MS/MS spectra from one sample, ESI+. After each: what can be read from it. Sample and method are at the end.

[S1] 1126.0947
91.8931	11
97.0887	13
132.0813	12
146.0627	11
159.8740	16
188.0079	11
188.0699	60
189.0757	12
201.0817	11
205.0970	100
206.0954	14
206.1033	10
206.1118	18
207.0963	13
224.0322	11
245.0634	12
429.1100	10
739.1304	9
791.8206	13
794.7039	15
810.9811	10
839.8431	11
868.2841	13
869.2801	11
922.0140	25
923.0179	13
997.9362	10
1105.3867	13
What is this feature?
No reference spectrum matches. No confident formula. Losses from the precursor: C8H13NO5 to 923.0179. Small ions: 132.0813 C9H10N+. Retention time: 144 s.

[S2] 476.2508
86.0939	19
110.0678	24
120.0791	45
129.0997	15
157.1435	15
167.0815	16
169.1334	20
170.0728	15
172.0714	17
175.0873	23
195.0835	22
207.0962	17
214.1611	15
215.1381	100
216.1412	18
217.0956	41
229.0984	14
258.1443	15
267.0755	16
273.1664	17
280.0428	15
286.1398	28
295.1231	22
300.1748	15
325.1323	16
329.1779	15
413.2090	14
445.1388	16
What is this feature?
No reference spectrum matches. No confident formula. Retention time: 196 s.

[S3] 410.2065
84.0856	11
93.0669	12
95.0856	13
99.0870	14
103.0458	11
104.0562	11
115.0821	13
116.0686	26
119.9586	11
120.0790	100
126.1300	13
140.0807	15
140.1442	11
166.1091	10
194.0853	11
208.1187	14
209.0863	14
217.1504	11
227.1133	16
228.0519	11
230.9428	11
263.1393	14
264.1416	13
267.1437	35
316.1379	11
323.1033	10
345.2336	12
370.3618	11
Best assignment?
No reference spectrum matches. No confident formula. Small ions: 140.1442 C9H18N+, 95.0856 C7H11+. Retention time: 222 s.

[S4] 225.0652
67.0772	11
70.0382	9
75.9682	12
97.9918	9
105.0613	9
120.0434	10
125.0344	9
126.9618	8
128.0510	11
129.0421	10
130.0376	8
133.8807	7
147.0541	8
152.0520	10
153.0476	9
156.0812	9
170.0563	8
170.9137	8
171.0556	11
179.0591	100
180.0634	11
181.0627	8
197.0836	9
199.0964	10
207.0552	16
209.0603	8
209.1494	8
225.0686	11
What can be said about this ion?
[M+H]+ of C13H8N2O2; best candidate, uncertain: phenazine-1-carboxylic acid, O=C(O)c1cccc2nc3ccccc3nc12. Likely class: Diazanaphthalenes. Retention time: 245 s.
Possible structures for C13H8N2O2 [M+H]+ (probability): 0.62 phenazine-1-carboxylic acid, O=C(O)c1cccc2nc3ccccc3nc12; 0.04 benzo[c]cinnoline-4-carboxylic acid, O=C(O)c1cccc2c1nnc1ccccc12; 0.03 phenazine-2-carboxylic acid, O=C(O)c1ccc2nc3ccccc3nc2c1; 0.31 other
Peak formulas, by exact mass: 120.0434 = C7H6NO+ loss of C6H3NO; 125.0344 = C5H5N2O2+ loss of C8H4; 171.0556 = C10H7N2O+ loss of C3H2O; 179.0591 = C12H7N2+ loss of CH2O2; 207.0552 = C13H7N2O+ loss of H2O

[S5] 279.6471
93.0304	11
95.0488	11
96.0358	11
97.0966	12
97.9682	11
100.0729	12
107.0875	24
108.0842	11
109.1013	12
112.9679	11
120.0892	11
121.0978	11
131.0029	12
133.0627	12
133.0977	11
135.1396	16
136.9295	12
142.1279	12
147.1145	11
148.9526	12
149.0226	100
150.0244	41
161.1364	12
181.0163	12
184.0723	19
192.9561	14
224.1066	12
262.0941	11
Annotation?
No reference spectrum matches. No confident formula. Retention time: 390 s.

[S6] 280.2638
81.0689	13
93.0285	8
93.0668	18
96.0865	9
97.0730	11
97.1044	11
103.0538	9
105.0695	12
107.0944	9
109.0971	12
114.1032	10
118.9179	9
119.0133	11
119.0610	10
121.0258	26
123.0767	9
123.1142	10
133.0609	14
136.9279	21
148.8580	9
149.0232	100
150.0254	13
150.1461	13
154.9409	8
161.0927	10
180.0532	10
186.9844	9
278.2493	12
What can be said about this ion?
Best ion formula, uncertain: C18H34NO+. Some main peaks are unassigned, so the spectrum may be mixed. Retention time: 399 s.

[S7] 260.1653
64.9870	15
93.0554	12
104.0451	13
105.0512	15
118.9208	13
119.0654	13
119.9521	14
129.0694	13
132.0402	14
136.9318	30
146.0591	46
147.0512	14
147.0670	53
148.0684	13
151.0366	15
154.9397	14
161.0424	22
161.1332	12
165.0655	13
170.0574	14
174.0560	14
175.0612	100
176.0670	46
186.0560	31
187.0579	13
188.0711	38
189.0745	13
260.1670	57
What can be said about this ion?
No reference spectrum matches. No confident formula. Small ions: 161.1332 C12H17+, 129.0694 C10H9+. Retention time: 413 s.

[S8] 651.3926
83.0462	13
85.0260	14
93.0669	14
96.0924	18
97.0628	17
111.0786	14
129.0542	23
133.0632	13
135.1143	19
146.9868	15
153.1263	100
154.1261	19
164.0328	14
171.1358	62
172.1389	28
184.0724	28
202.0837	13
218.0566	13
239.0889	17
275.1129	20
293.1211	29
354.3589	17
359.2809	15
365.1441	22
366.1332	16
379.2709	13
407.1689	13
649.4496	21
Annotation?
Best ion formula, uncertain: C32H59O13+. This scan alone may not settle the call. Retention time: 413 s.

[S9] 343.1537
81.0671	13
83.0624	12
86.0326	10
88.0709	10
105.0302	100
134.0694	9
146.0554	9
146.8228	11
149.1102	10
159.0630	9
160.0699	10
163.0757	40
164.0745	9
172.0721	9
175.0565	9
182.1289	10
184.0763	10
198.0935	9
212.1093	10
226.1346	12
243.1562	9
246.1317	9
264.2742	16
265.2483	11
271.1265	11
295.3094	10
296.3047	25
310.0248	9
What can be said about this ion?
Ion formula C20H23O5+; adduct and structure open. Some main peaks are unassigned, so the spectrum may be mixed. Retention time: 436 s.

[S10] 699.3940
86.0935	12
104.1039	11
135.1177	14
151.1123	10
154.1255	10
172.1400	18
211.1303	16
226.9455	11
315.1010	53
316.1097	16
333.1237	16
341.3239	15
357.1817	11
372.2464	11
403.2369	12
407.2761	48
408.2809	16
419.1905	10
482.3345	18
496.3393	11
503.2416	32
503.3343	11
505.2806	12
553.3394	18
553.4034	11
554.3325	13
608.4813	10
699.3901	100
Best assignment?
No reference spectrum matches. No confident formula. Small ions: 151.1123 C10H15O+, 135.1177 C10H15+. Retention time: 443 s.

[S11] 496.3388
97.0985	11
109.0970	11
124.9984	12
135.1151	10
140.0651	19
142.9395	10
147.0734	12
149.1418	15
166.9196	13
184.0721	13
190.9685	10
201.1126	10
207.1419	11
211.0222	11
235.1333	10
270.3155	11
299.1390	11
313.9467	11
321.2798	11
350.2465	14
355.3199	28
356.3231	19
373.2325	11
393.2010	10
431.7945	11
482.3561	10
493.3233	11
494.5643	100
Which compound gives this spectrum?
Best ion formula, uncertain: C24H51NO7P+. This scan alone may not settle the call. Retention time: 469 s.

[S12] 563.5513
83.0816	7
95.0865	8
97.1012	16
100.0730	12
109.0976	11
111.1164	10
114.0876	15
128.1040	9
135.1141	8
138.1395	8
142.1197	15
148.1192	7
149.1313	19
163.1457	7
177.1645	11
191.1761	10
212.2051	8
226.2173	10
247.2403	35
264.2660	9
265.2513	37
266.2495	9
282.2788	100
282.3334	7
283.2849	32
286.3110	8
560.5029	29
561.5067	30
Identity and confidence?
Best ion formula, uncertain: C36H71N2O2+. Retention time: 514 s.
Peak formulas, by exact mass: 97.1012 = C7H13+; 111.1164 = C8H15+; 149.1313 = C11H17+; 177.1645 = C13H21+; 191.1761 = C9H23N2O2+; 226.2173 = C14H28NO+; 247.2403 = C18H31+; 265.2513 = C18H33O+; 282.2788 = C18H36NO+; 286.3110 = C18H40NO+

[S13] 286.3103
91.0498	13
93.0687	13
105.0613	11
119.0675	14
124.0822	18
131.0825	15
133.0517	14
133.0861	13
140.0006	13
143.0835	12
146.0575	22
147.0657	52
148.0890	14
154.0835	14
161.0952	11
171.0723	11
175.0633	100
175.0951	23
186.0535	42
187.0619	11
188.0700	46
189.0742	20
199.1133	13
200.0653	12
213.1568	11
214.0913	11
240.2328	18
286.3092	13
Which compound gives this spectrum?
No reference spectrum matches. No confident formula. Retention time: 525 s.

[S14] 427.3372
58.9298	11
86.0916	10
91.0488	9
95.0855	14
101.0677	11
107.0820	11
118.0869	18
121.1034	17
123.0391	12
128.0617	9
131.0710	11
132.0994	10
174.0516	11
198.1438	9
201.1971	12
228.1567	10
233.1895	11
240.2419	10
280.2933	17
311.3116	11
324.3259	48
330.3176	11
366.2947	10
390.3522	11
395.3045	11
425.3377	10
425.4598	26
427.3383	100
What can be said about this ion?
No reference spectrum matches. No confident formula. Small ions: 131.0710 C6H11O3+, 118.0869 C5H12NO2+, 95.0855 C7H11+. Retention time: 548 s.

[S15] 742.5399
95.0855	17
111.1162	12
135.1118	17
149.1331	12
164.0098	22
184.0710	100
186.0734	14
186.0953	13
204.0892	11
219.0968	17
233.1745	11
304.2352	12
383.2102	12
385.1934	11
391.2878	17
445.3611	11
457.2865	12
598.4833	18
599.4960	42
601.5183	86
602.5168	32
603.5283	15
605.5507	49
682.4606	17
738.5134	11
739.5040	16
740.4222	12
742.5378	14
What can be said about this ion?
Ion formula C41H77NO8P+; adduct and structure open. Likely class: Glycerophospholipids. Retention time: 562 s.
Peak formulas, by exact mass: 95.0855 = C7H11+; 111.1162 = C8H15+; 149.1331 = C11H17+; 164.0098 = C4H7NO4P+; 233.1745 = C12H25O4+; 383.2102 = C23H29NO4+•; 391.2878 = C27H37NO+•; 601.5183 = C39H69O4+ loss of C2H8NO4P; 605.5507 = C39H73O4+ loss of C2H4NO4P; 742.5378 = precursor

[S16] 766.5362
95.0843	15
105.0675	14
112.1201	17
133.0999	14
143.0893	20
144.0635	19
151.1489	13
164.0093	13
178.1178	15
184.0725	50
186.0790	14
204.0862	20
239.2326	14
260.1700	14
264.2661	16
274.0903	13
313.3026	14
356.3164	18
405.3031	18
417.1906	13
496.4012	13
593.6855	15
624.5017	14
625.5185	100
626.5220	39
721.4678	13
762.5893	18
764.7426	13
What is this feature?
Best ion formula, uncertain: C43H77NO8P+. Likely class: Glycerophospholipids. Retention time: 564 s.
Peak formulas, by exact mass: 151.1489 = C11H19+; 204.0862 = C8H14NO5+; 356.3164 = C21H42NO3+; 405.3031 = C28H39NO+•; 496.4012 = C29H54NO5+; 625.5185 = C41H69O4+ loss of C2H8NO4P

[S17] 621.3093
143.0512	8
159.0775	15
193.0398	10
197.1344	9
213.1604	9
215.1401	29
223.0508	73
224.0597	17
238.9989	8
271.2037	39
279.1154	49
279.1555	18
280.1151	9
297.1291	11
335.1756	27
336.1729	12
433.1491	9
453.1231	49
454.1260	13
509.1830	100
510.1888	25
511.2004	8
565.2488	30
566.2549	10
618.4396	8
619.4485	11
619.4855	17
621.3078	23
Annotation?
Tentatively CC(C)(C)c1ccc(OP2OCC3(CO2)COP(=O)(Oc2ccc(C(C)(C)C)cc2C(C)(C)C)OC3)c(C(C)(C)C)c1 or a related isomer (C33H50O7P2, [M+H]+). Retention time: 589 s.
Possible structures for C33H50O7P2 [M+H]+ (probability): 0.35 CC(C)(C)c1ccc(OP2OCC3(CO2)COP(=O)(Oc2ccc(C(C)(C)C)cc2C(C)(C)C)OC3)c(C(C)(C)C)c1; 0.65 other
Peak formulas, by exact mass: 223.0508 = C11H12O3P+; 224.0597 = C11H13O3P+•; 271.2037 = C19H27O+; 336.1729 = C22H24O3+•; 453.1231 = C21H27O7P2+ loss of C12H24; 509.1830 = C25H35O7P2+ loss of C8H16; 511.2004 = C25H37O7P2+ loss of C8H14; 565.2488 = C29H43O7P2+ loss of C4H8; 621.3078 = precursor

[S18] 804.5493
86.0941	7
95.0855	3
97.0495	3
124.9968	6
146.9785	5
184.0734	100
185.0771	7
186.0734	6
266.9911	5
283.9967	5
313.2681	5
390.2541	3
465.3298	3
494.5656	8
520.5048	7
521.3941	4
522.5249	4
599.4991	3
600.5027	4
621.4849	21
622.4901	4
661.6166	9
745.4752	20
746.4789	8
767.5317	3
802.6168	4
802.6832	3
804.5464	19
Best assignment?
Probably PC 38:7, C46H78NO8P, as [M+H]+. Retention time: 590 s.
Peak formulas, by exact mass: 283.9967 = C10H7NO7P+; 494.5656 = C34H72N+; 520.5048 = C34H66NO2+; 522.5249 = C34H68NO2+; 745.4752 = C43H70O8P+ loss of C3H9N; 804.5464 = precursor

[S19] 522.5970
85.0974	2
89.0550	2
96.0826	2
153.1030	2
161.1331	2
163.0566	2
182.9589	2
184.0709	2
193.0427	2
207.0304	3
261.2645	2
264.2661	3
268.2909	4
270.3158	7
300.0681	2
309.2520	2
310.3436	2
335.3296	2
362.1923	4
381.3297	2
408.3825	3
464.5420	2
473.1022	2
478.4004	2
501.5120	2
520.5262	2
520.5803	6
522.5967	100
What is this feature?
Ion formula C36H76N+; adduct and structure open. Retention time: 599 s.

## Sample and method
Study organism: Pseudomonas aeruginosa group
MS platform: maXis
Setting: pH 5.5
Health: cystic fibrosis
Material: sputum culture in artificial CF medium
Title: WinCF pH Experiments
